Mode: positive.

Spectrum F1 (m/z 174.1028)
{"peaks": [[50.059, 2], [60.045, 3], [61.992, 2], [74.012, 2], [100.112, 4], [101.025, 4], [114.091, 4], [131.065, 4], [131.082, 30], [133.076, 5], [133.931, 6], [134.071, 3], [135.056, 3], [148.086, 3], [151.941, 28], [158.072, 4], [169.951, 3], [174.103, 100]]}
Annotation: Tentative composition C10H12N3+. May be an in-source fragment. It comes off at 7.6 min.

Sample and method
Source given for the study: environmental samples
MS platform: Q Exactive
Preparation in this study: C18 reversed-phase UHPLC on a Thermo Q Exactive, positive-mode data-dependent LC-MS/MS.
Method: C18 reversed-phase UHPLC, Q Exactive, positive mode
Project: EMP 500 Metabolomics
Repository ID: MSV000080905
